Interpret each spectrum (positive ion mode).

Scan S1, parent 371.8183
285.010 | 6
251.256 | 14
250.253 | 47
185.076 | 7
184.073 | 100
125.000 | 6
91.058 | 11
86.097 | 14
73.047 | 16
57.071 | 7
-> Small ions: 86.097 C5H12N+, 57.071 C4H9+. Elutes at 1164 s.

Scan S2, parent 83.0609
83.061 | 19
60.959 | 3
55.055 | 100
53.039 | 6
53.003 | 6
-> Ion formula C4H7N2+; adduct and structure open. Elutes at 1166 s.

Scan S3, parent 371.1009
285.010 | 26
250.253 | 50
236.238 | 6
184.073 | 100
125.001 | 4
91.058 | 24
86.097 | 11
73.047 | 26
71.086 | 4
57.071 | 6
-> Reads as magnesium adduct ion (MgC15H23O7S+). (p = 0.63). Elutes at 1172 s.

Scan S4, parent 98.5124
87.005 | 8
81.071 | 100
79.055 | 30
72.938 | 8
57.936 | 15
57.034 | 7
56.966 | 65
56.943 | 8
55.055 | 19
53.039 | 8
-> Unknown. Elutes at 1186 s.

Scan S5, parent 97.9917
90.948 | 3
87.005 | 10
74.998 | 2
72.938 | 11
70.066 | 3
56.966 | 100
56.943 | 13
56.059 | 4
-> Reads as inorganic or metal-containing ion. (p = 0.80). Elutes at 1186 s.

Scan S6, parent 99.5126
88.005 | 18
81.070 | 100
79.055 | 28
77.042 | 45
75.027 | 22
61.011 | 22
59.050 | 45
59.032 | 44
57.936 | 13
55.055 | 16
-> Unassigned. Elutes at 1191 s.

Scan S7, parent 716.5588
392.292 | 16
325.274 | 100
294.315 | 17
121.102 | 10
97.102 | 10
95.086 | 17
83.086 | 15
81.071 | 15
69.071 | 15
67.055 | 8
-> Ion formula C40H79NO7P+; adduct and structure open. Elutes at 1209 s.

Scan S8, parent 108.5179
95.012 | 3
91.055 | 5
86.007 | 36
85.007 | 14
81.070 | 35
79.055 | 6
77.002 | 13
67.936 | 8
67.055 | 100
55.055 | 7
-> Unknown. Elutes at 1211 s.

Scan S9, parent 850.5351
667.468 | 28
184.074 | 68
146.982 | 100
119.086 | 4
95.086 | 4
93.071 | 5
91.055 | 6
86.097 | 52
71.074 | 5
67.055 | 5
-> Likely formula C48H78NO8P ([M+Na]+, ion C48H78NNaO8P+). Likely class: Glycerophospholipids. (p = 0.88). Elutes at 1228 s.
Peak formulas, by exact mass: 67.055 C5H7+; 86.097 C5H12N+; 91.055 C7H7+; 93.071 C7H9+; 95.086 C7H11+; 119.086 C9H11+; 146.982 C2H5NaO4P+

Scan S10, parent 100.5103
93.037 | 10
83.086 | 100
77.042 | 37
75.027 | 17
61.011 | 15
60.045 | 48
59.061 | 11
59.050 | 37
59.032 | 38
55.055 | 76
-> Unknown. Elutes at 1231 s.

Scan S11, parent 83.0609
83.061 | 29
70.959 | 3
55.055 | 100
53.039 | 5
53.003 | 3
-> Ion formula C4H7N2+; adduct and structure open. Elutes at 1234 s.

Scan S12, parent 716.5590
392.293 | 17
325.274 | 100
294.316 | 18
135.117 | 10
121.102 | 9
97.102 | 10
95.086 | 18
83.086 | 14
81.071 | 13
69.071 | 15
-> Ion formula C40H79NO7P+; adduct and structure open. (p = 0.99). Elutes at 1244 s.
Peak formulas, by exact mass: 69.071 C5H9+; 81.071 C6H9+; 83.086 C6H11+; 95.086 C7H11+; 97.102 C7H13+; 121.102 C9H13+; 135.117 C10H15+; 294.316 C20H40N+; 392.293 C20H43NO4P+

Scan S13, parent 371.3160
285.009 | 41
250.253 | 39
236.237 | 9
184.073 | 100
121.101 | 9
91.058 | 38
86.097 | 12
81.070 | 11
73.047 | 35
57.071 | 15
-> Small ions: 121.101 C9H13+, 86.097 C5H12N+, 81.070 C6H9+. Elutes at 1247 s.

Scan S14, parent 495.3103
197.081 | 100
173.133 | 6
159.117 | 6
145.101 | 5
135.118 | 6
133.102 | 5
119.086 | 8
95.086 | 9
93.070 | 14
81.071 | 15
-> Candidate ion formulas, none certain: C31H43O5+, score 0.81. If C31H43O5+: main product ions: 197.081 C10H13O4+, 173.133 C13H17+, 159.117 C12H15+, 135.118 C10H15+, 133.102 C10H13+, 119.086 C9H11+, 95.086 C7H11+, 93.070 C7H9+, 81.071 C6H9+. Elutes at 1252 s.

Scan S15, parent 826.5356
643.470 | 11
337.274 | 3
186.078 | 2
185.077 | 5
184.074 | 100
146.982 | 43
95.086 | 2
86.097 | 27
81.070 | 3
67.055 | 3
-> Ion formula probably C46H78NNaO8P+. (p = 0.84). Elutes at 1255 s.
Peak formulas, by exact mass: 86.097 C5H12N+; 146.982 C2H5NaO4P+

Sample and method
Source: Caenorhabditis elegans
Instrument: Q Exactive HF
This injection: genotype: glo-1 null mutant; material: spent medium (exo-metabolome); method: MS2 acquisition: top5
Study: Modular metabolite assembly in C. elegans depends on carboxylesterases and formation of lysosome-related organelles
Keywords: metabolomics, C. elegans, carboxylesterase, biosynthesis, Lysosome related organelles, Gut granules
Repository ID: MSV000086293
